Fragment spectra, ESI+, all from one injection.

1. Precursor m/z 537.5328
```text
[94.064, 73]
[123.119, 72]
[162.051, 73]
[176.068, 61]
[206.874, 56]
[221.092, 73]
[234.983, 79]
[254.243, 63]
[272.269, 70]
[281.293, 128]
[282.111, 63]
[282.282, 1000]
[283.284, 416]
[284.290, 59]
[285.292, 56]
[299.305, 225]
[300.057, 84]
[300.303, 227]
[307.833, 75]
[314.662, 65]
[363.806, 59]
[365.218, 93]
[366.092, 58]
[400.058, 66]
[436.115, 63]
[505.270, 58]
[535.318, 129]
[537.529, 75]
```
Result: Tentative composition C34H69N2O2+. Elutes at 12.6 min.

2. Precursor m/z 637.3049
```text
[147.117, 96] "C11H15+"
[239.047, 61] "C11H12O4P+"
[295.108, 35]
[337.024, 365]
[338.026, 53]
[393.086, 406] "C15H23O8P2+"
[394.089, 76]
[469.116, 94] "C21H27O8P2+"
[525.180, 413] "C25H35O8P2+"
[526.182, 99]
[581.242, 1000] "C29H43O8P2+ (loss of C4H8)"
[582.245, 282]
[583.246, 60]
[637.305, 322] "precursor"
```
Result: Tentative composition C33H51O8P2+. Elutes at 11.1 min.
Ranked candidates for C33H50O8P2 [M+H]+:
CC(C)(C)c1ccc(OP2(=O)OCC3(CO2)COP(=O)(Oc2ccc(C(C)(C)C)cc2C(C)(C)C)OC3)c(C(C)(C)C)c1 47%
something else 53%

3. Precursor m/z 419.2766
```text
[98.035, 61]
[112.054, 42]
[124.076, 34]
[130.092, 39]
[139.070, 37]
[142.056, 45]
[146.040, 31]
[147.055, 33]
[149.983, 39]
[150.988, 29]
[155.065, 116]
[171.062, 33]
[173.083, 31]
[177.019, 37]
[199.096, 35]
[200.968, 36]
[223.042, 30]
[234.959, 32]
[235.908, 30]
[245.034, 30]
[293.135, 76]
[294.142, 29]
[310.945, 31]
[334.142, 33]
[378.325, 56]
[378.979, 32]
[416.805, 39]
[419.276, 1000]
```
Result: Tentative composition C23H40NaO5+. Another ion of the same compound would help confirm this. Elutes at 9.5 min.

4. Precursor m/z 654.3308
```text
[115.087, 67]
[133.101, 31]
[138.053, 37]
[147.115, 105]
[189.161, 36]
[239.048, 67]
[337.022, 184] "C11H15O8P2+"
[351.296, 49]
[369.306, 33]
[393.086, 309] "C15H23O8P2+"
[394.085, 70]
[469.117, 61] "C21H27O8P2+"
[525.178, 287] "C25H35O8P2+"
[526.182, 109]
[581.241, 1000] "C29H43O8P2+ (loss of C4H11N)"
[582.245, 280]
[583.243, 103]
[585.365, 36]
[637.302, 657] "C33H51O8P2+ (loss of NH3)"
[638.309, 304] "C33H52O8P2+•"
[639.311, 61]
[652.561, 37]
```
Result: Tentative composition C33H54NO8P2+. This spectrum alone may not be enough to confirm it. Elutes at 11.1 min.
Ranked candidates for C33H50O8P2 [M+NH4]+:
CC(C)(C)c1ccc(OP2(=O)OCC3(CO2)COP(=O)(Oc2ccc(C(C)(C)C)cc2C(C)(C)C)OC3)c(C(C)(C)C)c1 30%
something else 70%

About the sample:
Species: Solanum tuberosum
Acquired on: maXis Impact
Sample metadata: treatment: raw (unprocessed); material: potato tuber; flesh color: Purple; method: C18 reversed-phase, positive polarity, maXis Impact; strain: All Blue
Study: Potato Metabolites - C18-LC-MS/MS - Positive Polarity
Tags: Potato metabolites
